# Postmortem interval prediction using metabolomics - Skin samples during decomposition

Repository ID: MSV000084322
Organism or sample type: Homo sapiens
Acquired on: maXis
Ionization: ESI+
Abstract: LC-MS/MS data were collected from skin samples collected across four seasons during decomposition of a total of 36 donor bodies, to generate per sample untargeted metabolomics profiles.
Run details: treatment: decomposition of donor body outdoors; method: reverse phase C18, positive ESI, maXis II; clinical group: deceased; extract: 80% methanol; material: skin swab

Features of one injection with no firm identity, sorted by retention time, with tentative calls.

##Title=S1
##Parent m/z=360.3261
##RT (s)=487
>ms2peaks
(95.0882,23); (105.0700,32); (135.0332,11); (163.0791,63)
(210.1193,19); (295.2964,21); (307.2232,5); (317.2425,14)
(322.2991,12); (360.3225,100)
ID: The ion is C24H42NO+. This scan alone may not settle the call.

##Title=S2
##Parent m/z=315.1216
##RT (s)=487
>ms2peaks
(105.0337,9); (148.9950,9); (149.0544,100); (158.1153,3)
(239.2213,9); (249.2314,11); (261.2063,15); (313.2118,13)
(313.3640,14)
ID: [M+H]+ of C18H18O5; best candidate, uncertain: Diethylene glycol dibenzoate, O=C(OCCOCCOC(=O)c1ccccc1)c1ccccc1. Some main peaks are unassigned, so the spectrum may be mixed.

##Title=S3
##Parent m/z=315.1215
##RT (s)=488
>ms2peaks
(83.0396,7); (83.0846,6) C6H11+; (83.1077,8); (119.0862,10) C9H11+
(149.0600,100) C9H9O2+ (*CCOC(=O)c1ccccc1); (203.1294,8); (313.2228,6); (313.2913,13)
ID: Likely Diethylene glycol dibenzoate, O=C(OCCOCCOC(=O)c1ccccc1)c1ccccc1 (C18H18O5, [M+H]+). This scan alone may not settle the call.
Candidates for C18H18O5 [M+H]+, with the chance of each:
Diethylene glycol dibenzoate, O=C(OCCOCCOC(=O)c1ccccc1)c1ccccc1, p=0.71
none of these, p=0.29

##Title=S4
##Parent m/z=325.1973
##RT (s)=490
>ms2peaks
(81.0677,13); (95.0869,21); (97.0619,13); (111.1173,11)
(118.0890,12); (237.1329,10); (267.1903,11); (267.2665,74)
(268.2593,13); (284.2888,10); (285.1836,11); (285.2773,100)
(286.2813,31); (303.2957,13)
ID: Tentative composition C18H29O5+. This spectrum alone may not be enough to confirm it.

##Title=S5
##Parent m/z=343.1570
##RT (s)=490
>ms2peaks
(95.0894,21); (105.0356,37); (154.1728,8); (163.0767,100) C10H11O2+
(163.1879,4); (164.0667,12); (265.1765,9); (265.2371,9)
(295.2241,9); (303.2000,8); (341.2886,9)
ID: [M+H]+ of C20H22O5; best candidate, uncertain: Di(propylene glycol) dibenzoate, CC(COCC(C)OC(=O)c1ccccc1)OC(=O)c1ccccc1. This scan alone may not settle the call.
Candidates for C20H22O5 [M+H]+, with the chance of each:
Di(propylene glycol) dibenzoate, CC(COCC(C)OC(=O)c1ccccc1)OC(=O)c1ccccc1, p=0.50
2-(2-benzoyloxypropoxy)propyl benzoate, CC(COC(=O)c1ccccc1)OCC(C)OC(=O)c1ccccc1, p=0.09
3-(3-benzoyloxypropoxy)propyl benzoate, O=C(OCCCOCCCOC(=O)c1ccccc1)c1ccccc1, p=0.08
2-(1-benzoyloxypropan-2-yloxy)propyl benzoate, CC(COC(=O)c1ccccc1)OC(C)COC(=O)c1ccccc1, p=0.07
none of these, p=0.26

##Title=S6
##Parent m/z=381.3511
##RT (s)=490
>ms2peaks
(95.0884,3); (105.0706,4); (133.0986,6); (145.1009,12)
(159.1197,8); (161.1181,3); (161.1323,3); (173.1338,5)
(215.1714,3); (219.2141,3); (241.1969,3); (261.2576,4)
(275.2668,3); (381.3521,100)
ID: Tentative composition C28H45+.

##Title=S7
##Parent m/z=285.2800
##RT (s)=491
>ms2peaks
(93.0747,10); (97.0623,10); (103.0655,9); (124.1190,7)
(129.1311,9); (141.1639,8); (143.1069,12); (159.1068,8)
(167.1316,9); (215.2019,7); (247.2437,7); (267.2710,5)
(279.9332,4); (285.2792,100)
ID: The ion is C18H37O2+. This scan alone may not settle the call.

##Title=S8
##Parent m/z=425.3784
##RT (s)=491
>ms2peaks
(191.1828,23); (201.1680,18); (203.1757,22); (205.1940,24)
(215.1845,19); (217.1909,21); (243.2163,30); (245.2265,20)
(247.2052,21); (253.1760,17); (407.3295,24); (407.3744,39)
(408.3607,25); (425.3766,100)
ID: The ion is C30H49O+. This scan alone may not settle the call. Some main peaks are unassigned, so the spectrum may be mixed.

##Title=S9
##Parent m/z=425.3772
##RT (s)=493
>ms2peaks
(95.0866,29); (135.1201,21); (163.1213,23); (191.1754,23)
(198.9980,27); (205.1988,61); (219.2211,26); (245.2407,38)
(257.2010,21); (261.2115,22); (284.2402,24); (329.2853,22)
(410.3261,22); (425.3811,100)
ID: The ion is C30H49O+. This scan alone may not settle the call. Some main peaks are unassigned, so the spectrum may be mixed.

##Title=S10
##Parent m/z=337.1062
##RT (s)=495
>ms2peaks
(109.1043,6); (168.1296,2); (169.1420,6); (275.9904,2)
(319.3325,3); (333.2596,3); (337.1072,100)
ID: The ion is C18H18NaO5+. Another ion of the same compound would help confirm this.

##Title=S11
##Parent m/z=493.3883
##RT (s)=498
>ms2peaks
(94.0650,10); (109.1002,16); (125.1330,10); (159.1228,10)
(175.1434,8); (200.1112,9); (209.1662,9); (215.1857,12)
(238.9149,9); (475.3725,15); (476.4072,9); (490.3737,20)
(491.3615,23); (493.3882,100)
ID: By mass alone: 125.1330 C9H17+. No formula scored well. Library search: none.

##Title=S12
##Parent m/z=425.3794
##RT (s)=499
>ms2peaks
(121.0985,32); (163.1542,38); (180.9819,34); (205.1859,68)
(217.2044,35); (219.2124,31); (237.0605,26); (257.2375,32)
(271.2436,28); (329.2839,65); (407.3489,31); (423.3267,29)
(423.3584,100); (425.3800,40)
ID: The ion is C30H49O+. This scan alone may not settle the call. Some main peaks are unassigned, so the spectrum may be mixed.

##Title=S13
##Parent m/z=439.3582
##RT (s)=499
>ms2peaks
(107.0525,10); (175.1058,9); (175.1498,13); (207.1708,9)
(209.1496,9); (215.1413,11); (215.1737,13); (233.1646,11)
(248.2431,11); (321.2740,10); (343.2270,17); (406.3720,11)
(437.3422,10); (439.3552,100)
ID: Tentative composition C30H47O2+. This scan alone may not settle the call.

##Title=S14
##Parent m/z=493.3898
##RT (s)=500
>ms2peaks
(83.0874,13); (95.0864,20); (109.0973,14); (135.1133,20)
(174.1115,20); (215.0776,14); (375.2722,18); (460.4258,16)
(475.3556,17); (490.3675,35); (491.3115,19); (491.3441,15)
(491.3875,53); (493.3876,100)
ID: By mass alone: 95.0864 C7H11+. No formula scored well. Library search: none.

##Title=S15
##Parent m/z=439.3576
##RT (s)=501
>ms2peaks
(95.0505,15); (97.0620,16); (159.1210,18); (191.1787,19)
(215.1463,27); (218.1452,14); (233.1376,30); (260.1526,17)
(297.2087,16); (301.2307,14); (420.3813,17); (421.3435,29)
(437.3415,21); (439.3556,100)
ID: Tentative composition C30H47O2+. This scan alone may not settle the call.

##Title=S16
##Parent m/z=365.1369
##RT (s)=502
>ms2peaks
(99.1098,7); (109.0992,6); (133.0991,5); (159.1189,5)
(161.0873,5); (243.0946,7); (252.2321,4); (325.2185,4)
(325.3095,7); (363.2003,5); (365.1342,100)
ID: Tentative composition C20H22NaO5+. Another ion of the same compound would help confirm this.

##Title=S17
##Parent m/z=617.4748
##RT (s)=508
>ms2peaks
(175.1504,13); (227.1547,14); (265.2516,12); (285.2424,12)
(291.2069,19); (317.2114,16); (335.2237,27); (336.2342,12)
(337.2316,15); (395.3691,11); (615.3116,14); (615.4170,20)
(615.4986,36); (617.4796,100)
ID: Tentative composition C38H65O6+. This scan alone may not settle the call.

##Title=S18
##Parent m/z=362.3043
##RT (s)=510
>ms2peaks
(95.0895,17); (96.0877,15); (97.0496,20); (98.0584,100) C5H8NO+
(98.1076,3); (105.0347,20) C7H5O+; (109.1013,13) C8H13+; (139.1460,13)
(159.0885,6); (163.0736,17); (265.2538,22) C18H33O+; (360.2149,15)
(360.2861,11)
ID: Tentative composition C23H40NO2+.

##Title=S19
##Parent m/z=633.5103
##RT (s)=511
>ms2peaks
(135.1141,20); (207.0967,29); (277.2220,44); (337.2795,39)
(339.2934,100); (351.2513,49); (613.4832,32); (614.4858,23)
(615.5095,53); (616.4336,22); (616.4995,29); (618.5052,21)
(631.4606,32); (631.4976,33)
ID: Tentative composition C39H69O6+. This scan alone may not settle the call. Some main peaks are unassigned, so the spectrum may be mixed.

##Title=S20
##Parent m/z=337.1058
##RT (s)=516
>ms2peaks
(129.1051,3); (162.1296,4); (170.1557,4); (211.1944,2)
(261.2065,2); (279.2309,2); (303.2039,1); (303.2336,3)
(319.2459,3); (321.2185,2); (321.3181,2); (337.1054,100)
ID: The ion is C18H18NaO5+. Another ion of the same compound would help confirm this.

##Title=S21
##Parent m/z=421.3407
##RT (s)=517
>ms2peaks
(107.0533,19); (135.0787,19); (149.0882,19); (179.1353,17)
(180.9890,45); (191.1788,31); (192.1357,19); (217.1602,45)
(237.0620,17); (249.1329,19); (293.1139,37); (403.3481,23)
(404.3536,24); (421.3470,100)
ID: Tentative composition C30H45O+. This scan alone may not settle the call. Some main peaks are unassigned, so the spectrum may be mixed.

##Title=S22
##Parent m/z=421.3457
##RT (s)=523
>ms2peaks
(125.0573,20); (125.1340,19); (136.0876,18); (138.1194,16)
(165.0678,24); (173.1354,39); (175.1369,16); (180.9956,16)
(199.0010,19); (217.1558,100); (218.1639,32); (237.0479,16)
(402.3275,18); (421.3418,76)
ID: Tentative composition C30H45O+. This scan alone may not settle the call. Some main peaks are unassigned, so the spectrum may be mixed.

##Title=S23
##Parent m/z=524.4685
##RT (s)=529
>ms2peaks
(139.1115,29) C9H15O+; (158.1234,17); (170.0380,19); (178.0864,18) C10H12NO2+
(182.0758,23); (224.1995,100) C14H26NO+; (242.2029,56); (243.0979,21)
(260.2159,62); (261.2272,28); (313.2670,19); (401.3002,19)
(506.3852,18); (506.4516,79) C32H60NO3+
ID: A weak lead: Cer 32:2;O3, C32H61NO4, [M+H]+. This scan alone may not settle the call.

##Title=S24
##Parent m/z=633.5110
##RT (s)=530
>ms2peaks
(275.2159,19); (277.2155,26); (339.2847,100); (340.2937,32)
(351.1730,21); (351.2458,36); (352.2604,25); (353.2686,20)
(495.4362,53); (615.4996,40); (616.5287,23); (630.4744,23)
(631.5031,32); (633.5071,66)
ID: Tentative composition C39H69O6+. This scan alone may not settle the call. Some main peaks are unassigned, so the spectrum may be mixed.

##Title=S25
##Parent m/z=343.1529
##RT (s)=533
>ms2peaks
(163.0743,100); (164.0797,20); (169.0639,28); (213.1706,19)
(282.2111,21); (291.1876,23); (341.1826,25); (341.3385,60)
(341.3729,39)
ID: [M+H]+ of C20H22O5; best candidate, uncertain: Di(propylene glycol) dibenzoate, CC(COCC(C)OC(=O)c1ccccc1)OC(=O)c1ccccc1. Some main peaks are unassigned, so the spectrum may be mixed.

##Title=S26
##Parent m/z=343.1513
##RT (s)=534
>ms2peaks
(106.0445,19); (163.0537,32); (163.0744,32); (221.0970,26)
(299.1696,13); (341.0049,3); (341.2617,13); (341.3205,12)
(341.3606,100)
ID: The ion is C20H23O5+. This scan alone may not settle the call. Some main peaks are unassigned, so the spectrum may be mixed.

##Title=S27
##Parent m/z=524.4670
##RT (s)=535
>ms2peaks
(109.1049,5); (224.2010,100) C14H26NO+; (225.1962,8); (242.2103,28) C14H28NO2+
(243.1179,4); (243.2095,10) C18H27+; (327.2014,4); (339.2923,4) C21H39O3+
(506.4546,27) C32H60NO3+; (507.3806,4); (507.4422,11) C32H59O4+; (507.4686,7)
(508.4678,5); (524.4615,4) precursor
ID: Likely the lipid Cer 32:2;O3 (C32H61NO4, [M+H]+).

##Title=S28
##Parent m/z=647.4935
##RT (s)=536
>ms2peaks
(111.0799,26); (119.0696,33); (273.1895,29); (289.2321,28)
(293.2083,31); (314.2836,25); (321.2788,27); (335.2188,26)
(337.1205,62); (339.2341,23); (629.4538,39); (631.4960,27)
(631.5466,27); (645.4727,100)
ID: By mass alone: 119.0696 C5H11O3+. No formula scored well. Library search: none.

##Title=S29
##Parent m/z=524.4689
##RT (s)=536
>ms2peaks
(224.1570,10); (224.2007,100) C14H26NO+; (225.2088,7); (242.2098,60) C14H28NO2+
(243.1564,5); (243.1828,7); (243.2151,12); (299.2558,6) C18H35O3+
(323.2975,5) C21H39O2+; (506.3284,6); (506.4548,59) C32H60NO3+; (507.4016,7)
(507.4429,17) C32H59O4+; (521.3774,5)
ID: A weak lead: Cer 32:2;O3, C32H61NO4, [M+H]+.
